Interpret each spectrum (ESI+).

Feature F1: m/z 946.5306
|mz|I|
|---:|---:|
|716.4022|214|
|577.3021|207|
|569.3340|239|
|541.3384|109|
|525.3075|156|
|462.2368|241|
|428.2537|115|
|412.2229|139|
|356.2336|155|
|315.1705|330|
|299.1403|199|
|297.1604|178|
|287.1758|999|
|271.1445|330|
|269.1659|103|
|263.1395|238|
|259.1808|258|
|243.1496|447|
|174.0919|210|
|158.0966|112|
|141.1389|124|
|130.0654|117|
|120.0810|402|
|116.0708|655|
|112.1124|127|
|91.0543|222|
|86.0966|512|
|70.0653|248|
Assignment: By mass alone: 158.0966 C11H12N+, 141.1389 C8H17N2+, 130.0654 C9H8N+, 120.0810 C8H10N+, 116.0708 C5H10NO2+, 112.1124 C7H14N+, 91.0543 C7H7+, 86.0966 C5H12N+, 70.0653 C4H8N+. Commonly read as 120.0810 (phenylalanine immonium), 91.0543 (benzyl or tropylium), 86.0966 (leucine or isoleucine immonium), though other structures fit. Eluted at 410 s.

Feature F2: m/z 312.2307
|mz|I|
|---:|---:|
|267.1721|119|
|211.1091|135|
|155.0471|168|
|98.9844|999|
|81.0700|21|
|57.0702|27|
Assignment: Likely formula C14H31O4P ([M+NH4]+, ion C14H35NO4P+). Likely class: Organic phosphoric acids and derivatives. Eluted at 432 s.
Structure candidates for C14H31O4P [M+NH4]+, most likely first: dibutyl hexyl phosphate, CCCCCCOP(=O)(OCCCC)OCCCC 11%; butyl ethyl octyl phosphate, CCCCCCCCOP(=O)(OCC)OCCCC 4%; other 85%
Peak assignments: 98.9844 = H4O4P+; 155.0471 = C4H12O4P+; 211.1091 = C8H20O4P+; 267.1721 = C12H28O4P+

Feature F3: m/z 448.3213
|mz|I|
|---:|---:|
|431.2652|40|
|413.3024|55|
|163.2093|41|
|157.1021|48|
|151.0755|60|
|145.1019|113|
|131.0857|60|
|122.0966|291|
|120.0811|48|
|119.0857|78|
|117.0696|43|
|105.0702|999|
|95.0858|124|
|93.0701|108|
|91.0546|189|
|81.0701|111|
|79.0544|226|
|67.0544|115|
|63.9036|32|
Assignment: Likely formula C30H41NO2 ([M+H]+, ion C30H42NO2+). Likely class: Fatty Acyls. Eluted at 456 s.
Peak assignments: 67.0544 = C5H7+; 79.0544 = C6H7+; 81.0701 = C6H9+; 91.0546 = C7H7+; 93.0701 = C7H9+; 95.0858 = C7H11+; 105.0702 = C8H9+; 117.0696 = C9H9+; 119.0857 = C9H11+; 120.0811 = C8H10N+; 122.0966 = C8H12N+; 131.0857 = C10H11+; 145.1019 = C11H13+; 151.0755 = C9H11O2+; 157.1021 = C12H13+

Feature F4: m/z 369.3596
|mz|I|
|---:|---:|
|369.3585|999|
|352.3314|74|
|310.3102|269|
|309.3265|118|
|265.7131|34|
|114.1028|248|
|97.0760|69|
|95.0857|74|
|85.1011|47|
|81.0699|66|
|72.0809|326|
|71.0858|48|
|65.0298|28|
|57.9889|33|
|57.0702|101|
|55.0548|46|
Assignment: Likely formula C21H44N4O ([M+H]+, ion C21H45N4O+). Likely class: Carboximidic acids and derivatives. Eluted at 408 s.
Structure candidates for C21H44N4O [M+H]+, most likely first: N-[4-(diaminomethylideneamino)butyl]hexadecanamide, CCCCCCCCCCCCCCCC(=O)NCCCCN=C(N)N 18%; other 82%
Peak assignments: 55.0548 = C4H7+; 57.0702 = C4H9+; 71.0858 = C5H11+; 72.0809 = C4H10N+; 81.0699 = C6H9+; 85.1011 = C6H13+; 95.0857 = C7H11+; 97.0760 = C5H9N2+; 114.1028 = C5H12N3+; 309.3265 = C20H41N2+; 310.3102 = C20H40NO+; 352.3314 = C21H42N3O+; 369.3585 = C21H45N4O+ precursor

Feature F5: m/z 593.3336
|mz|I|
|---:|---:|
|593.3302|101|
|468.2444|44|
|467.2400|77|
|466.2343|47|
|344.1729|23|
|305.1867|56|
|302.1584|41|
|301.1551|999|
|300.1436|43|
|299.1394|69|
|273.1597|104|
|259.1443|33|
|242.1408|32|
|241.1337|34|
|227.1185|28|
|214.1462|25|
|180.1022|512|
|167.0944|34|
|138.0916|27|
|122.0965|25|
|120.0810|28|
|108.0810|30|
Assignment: Likely formula C33H44N4O6 ([M+H]+, ion C33H45N4O6+). Likely class: Tetrapyrroles and derivatives. Eluted at 440 s.
Structure candidates for C33H44N4O6 [M+H]+, most likely first: Urobilinogen, CCC1=C(C)C(Cc2[nH]c(Cc3[nH]c(CC4NC(=O)C(C)=C4CC)c(C)c3CCC(=O)O)c(CCC(=O)O)c2C)NC1=O 30%; other 70%
Peak assignments: 180.1022 = C10H14NO2+; 273.1597 = C16H21N2O2+; 299.1394 = C17H19N2O3+; 301.1551 = C17H21N2O3+; 305.1867 = C17H25N2O3+; 466.2343 = C26H32N3O5+; 593.3302 = C33H45N4O6+ precursor

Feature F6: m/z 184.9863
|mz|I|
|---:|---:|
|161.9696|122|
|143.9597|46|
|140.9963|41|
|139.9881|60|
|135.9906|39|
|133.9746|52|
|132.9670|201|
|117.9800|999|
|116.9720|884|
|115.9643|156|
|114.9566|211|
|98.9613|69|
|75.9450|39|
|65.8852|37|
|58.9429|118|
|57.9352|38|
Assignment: Reads as inorganic or metal-containing ion. Eluted at 424 s.

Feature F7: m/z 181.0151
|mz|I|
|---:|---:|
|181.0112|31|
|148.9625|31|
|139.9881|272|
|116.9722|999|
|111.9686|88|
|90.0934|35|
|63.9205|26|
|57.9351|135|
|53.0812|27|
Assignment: Reads as inorganic or metal-containing ion. Eluted at 441 s.

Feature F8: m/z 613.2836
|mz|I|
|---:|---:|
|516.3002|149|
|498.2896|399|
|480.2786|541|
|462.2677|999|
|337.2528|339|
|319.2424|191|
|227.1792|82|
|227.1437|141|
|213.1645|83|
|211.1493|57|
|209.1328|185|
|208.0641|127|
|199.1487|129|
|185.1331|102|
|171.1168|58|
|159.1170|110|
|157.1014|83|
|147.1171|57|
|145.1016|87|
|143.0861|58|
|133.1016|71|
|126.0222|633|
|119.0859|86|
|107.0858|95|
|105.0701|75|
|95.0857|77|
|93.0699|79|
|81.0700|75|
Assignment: [M+NH4]+ of C26H45NO10S2; a weak lead is 3-Sulfocholyltaurine, CC(CCC(=O)NCCS(=O)(=O)O)C1CCC2C3C(O)CC4CC(OS(=O)(=O)O)CCC4(C)C3CC(O)C12C or something close to it. Likely class: Steroids and steroid derivatives. Eluted at 441 s.
Structure candidates for C26H45NO10S2 [M+NH4]+, most likely first: 3-Sulfocholyltaurine, CC(CCC(=O)NCCS(=O)(=O)O)C1CCC2C3C(O)CC4CC(OS(=O)(=O)O)CCC4(C)C3CC(O)C12C 26%; CC(CCC(=O)NCCS(=O)(=O)O)C1CCC2C3C(OS(=O)(=O)O)CC4CC(O)CCC4(C)C3CC(O)C12C 16%; other 58%
Peak assignments: 81.0700 = C6H9+; 93.0699 = C7H9+; 95.0857 = C7H11+; 105.0701 = C8H9+; 107.0858 = C8H11+; 119.0859 = C9H11+; 126.0222 = C2H8NO3S+; 133.1016 = C10H13+; 143.0861 = C11H11+; 145.1016 = C11H13+; 147.1171 = C11H15+; 157.1014 = C12H13+; 159.1170 = C12H15+; 171.1168 = C13H15+; 185.1331 = C14H17+; 199.1487 = C15H19+; 208.0641 = C7H14NO4S+; 211.1493 = C16H19+; 213.1645 = C16H21+; 227.1437 = C16H19O+; 227.1792 = C17H23+; 480.2786 = C22H42NO10+; 498.2896 = C23H48NO6S2+; 516.3002 = C26H46NO7S+

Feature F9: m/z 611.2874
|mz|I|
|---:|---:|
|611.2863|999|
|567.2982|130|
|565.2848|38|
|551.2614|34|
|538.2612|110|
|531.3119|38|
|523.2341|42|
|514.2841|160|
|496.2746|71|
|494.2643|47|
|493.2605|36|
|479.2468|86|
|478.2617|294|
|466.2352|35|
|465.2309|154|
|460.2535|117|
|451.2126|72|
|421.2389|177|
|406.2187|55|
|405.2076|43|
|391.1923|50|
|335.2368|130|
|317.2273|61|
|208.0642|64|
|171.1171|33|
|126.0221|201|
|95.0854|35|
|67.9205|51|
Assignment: Likely formula C33H40N4O6 ([M+Na]+, ion C33H40N4NaO6+). Likely class: Tetrapyrroles and derivatives. This ion alone may not settle the call. Eluted at 447 s.
Peak assignments: 95.0854 = C7H11+; 171.1171 = C13H15+; 208.0642 = C13H8N2O+•; 317.2273 = C24H29+; 478.2617 = C29H36NO5+; 496.2746 = C32H36N2O3+•; 538.2612 = C32H34N4O4+•; 551.2614 = C31H36N4NaO4+; 567.2982 = C32H40N4NaO4+; 611.2863 = C33H40N4NaO6+ precursor

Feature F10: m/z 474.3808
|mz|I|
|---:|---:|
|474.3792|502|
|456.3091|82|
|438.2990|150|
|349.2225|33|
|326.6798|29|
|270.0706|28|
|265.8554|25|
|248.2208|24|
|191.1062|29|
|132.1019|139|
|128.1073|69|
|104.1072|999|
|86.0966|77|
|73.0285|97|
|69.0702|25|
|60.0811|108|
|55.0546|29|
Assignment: Ion formula probably C26H52NO6+. Eluted at 422 s.
Peak assignments: 60.0811 = C3H10N+; 73.0285 = C3H5O2+; 86.0966 = C5H12N+; 104.1072 = C5H14NO+; 128.1073 = C7H14NO+; 132.1019 = C6H14NO2+; 474.3792 = C26H52NO6+ precursor

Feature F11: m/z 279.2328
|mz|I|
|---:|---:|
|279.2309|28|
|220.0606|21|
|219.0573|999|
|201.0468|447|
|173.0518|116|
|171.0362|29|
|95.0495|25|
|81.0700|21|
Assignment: The ion is C18H31O2+. This scan alone may not settle the call. Eluted at 424 s.

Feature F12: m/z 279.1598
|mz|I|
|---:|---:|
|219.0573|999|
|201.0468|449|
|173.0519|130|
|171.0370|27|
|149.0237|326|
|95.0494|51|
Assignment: The ion is C16H23O4+. Eluted at 453 s.

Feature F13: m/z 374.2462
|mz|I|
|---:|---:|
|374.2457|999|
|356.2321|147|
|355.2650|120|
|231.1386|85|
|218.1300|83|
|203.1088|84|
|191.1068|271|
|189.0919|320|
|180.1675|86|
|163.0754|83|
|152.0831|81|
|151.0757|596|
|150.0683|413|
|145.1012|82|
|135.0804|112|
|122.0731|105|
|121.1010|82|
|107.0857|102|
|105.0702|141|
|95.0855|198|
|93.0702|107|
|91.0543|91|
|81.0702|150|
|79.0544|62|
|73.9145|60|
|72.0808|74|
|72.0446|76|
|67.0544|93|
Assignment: Ranked ion formulas (unconfirmed): C21H32N3O3+, score 0.51. Top candidate: [M+H]+ of C21H31N3O3. If C21H32N3O3+: fragment formulas: 356.2321 C21H30N3O2+, 231.1386 C15H19O2+, 218.1300 C12H16N3O+, 191.1068 C12H15O2+, 189.0919 C12H13O2+, 163.0754 C10H11O2+, 151.0757 C9H11O2+, 145.1012 C11H13+, 135.0804 C9H11O+, 121.1010 C9H13+, 107.0857 C8H11+, 105.0702 C8H9+, 95.0855 C7H11+, 93.0702 C7H9+, 91.0543 C7H7+, 81.0702 C6H9+, 79.0544 C6H7+, 72.0808 C4H10N+, 72.0446 C3H6NO+, 67.0544 C5H7+. Eluted at 437 s.

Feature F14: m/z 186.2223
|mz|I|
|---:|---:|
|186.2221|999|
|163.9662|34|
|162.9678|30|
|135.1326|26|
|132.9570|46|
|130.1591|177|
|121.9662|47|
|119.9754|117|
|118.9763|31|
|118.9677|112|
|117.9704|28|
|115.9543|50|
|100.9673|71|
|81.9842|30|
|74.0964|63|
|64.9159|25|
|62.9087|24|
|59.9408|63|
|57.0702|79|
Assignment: The ion is C12H28N+. Eluted at 425 s.

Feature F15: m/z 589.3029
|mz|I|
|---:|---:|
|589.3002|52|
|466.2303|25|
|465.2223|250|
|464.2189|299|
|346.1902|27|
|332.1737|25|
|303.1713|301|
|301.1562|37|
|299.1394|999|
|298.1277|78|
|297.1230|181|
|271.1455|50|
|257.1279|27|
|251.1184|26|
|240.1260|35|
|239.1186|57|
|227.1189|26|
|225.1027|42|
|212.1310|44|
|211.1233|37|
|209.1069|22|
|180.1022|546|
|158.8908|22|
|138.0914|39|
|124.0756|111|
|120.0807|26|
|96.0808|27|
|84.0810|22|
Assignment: [M+H]+ of C33H40N4O6; a weak lead is C=CC1=C(C)C(Cc2[nH]c(Cc3[nH]c(C=C4NC(=O)C(C)=C4CC)c(C)c3CCC(=O)O)c(CCC(=O)O)c2C)NC1=O or something close to it. Likely class: Tetrapyrroles and derivatives. Eluted at 441 s.
Peak assignments: 124.0756 = C7H10NO+; 180.1022 = C10H14NO2+; 225.1027 = C14H13N2O+; 239.1186 = C15H15N2O+; 271.1455 = C16H19N2O2+; 297.1230 = C17H17N2O3+; 299.1394 = C17H19N2O3+; 303.1713 = C17H23N2O3+; 464.2189 = C26H30N3O5+; 589.3002 = C33H41N4O6+ precursor

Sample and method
Species: Mus musculus
Mass spectrometer: Q Exactive
This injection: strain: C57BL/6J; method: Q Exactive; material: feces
Data set: Hyperglycemic Gut Antibiotic Resilience
Keywords: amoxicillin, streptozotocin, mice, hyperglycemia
